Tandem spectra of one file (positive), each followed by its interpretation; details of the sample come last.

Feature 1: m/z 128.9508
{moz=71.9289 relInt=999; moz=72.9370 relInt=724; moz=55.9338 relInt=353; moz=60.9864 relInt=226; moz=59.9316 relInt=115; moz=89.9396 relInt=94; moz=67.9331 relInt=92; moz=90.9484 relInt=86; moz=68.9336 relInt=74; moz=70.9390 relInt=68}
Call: Likely inorganic or metal-containing ion. RT 19.8 min.

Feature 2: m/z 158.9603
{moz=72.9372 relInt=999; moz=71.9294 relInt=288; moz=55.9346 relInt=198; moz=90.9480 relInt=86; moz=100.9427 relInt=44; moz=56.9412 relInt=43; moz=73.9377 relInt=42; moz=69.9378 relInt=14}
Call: Likely inorganic or metal-containing ion. RT 20.0 min.

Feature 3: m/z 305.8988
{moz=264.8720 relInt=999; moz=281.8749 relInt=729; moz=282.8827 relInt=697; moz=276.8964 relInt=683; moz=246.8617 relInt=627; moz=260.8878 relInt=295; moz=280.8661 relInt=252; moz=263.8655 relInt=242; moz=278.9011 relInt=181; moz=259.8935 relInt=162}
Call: Likely inorganic or metal-containing ion. RT 19.8 min.

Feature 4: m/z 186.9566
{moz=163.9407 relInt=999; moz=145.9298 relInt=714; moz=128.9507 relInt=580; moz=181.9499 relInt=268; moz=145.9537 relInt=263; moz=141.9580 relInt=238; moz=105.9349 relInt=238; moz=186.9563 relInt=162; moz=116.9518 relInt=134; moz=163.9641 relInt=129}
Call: Likely inorganic or metal-containing ion. RT 19.9 min.

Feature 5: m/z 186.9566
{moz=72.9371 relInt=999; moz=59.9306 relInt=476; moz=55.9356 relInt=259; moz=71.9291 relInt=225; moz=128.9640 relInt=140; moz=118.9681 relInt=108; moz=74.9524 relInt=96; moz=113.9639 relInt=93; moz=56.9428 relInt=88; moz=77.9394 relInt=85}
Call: Likely inorganic or metal-containing ion. RT 19.9 min.

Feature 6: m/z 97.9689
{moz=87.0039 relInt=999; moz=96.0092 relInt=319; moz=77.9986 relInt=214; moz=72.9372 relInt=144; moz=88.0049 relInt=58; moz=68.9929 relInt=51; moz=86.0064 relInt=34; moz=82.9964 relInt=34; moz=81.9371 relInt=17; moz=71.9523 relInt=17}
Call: Likely inorganic or metal-containing ion. A better scan would help confirm this. RT 19.7 min.

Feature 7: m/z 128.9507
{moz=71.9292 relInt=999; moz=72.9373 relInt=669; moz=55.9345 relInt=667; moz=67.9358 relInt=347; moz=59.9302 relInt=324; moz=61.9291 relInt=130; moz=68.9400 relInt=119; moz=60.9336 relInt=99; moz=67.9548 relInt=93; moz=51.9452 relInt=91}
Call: Likely inorganic or metal-containing ion. RT 19.8 min.

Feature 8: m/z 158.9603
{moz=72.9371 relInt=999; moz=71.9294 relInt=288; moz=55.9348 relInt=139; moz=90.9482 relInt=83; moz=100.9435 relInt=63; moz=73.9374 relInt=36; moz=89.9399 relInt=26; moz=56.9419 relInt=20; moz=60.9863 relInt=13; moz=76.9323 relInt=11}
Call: Likely inorganic or metal-containing ion. RT 20.0 min.

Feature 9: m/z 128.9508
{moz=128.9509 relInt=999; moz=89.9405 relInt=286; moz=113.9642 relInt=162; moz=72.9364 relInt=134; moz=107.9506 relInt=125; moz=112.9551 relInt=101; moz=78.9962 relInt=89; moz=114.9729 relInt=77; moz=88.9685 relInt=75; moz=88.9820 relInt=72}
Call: Likely inorganic or metal-containing ion. RT 19.7 min.

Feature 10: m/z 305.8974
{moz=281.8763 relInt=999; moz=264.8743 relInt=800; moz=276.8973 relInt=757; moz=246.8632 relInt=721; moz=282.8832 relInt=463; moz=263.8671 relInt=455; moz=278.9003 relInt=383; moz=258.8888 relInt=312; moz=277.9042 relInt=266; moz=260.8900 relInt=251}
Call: Likely inorganic or metal-containing ion. RT 19.9 min.

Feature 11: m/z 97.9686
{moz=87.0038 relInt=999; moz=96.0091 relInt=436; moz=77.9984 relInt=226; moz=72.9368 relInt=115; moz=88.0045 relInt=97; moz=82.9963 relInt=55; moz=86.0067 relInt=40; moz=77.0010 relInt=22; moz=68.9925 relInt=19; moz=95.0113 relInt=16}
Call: Likely inorganic or metal-containing ion. A better scan would help confirm this. RT 19.8 min.

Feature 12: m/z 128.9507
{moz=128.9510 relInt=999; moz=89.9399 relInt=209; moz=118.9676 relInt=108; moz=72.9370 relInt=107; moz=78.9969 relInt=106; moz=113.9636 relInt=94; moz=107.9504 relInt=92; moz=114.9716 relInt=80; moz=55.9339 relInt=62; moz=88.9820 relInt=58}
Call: Likely inorganic or metal-containing ion. RT 19.8 min.

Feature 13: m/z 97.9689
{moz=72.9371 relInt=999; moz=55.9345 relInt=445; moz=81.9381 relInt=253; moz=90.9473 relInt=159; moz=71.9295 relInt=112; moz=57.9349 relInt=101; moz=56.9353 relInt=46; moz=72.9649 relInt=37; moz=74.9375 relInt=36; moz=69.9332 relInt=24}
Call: Likely inorganic or metal-containing ion. RT 19.7 min.

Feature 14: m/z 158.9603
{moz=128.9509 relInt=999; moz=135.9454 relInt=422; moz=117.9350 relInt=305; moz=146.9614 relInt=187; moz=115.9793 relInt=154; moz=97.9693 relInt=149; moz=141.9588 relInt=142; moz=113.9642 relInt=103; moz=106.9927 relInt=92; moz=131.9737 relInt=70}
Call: Likely inorganic or metal-containing ion. RT 20.0 min.

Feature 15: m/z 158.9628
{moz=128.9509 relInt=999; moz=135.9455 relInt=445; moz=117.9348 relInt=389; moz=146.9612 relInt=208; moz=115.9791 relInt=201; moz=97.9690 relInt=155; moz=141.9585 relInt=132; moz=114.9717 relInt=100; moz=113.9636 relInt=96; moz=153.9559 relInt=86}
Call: Likely inorganic or metal-containing ion. RT 19.9 min.

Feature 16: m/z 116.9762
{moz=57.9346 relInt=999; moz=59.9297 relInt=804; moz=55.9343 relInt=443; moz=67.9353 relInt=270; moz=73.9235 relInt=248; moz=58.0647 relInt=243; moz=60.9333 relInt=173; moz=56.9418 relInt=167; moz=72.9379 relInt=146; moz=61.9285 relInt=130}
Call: Likely inorganic or metal-containing ion. RT 20.1 min.

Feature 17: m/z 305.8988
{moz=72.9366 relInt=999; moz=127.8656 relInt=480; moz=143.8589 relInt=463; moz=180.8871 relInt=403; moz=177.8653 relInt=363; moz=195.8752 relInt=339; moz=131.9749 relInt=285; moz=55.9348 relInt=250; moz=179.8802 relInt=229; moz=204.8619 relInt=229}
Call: Likely inorganic or metal-containing ion. RT 19.8 min.

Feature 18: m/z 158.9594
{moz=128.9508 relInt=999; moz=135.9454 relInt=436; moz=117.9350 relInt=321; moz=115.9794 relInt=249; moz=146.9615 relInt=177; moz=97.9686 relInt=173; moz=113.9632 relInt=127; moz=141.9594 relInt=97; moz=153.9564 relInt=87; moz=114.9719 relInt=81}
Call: Likely inorganic or metal-containing ion. RT 19.9 min.

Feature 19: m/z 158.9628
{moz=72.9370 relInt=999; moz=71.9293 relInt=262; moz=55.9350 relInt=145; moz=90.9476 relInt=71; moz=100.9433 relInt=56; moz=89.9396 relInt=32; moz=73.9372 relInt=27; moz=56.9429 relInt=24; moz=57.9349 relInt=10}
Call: Likely inorganic or metal-containing ion. RT 19.9 min.

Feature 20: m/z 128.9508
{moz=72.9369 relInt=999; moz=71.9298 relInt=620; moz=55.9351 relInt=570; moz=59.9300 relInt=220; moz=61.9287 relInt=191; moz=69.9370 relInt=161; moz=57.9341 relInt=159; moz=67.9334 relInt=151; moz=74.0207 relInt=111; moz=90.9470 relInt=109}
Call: Likely inorganic or metal-containing ion. RT 19.8 min.

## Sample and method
MS platform: impact
Run type: blank
Method: RP UPLC C18, Bruker impact II qTOF
Project: qTOF data for P. camemberti grown with E. coli or P. psychrophila
Keywords: cheese, fungi
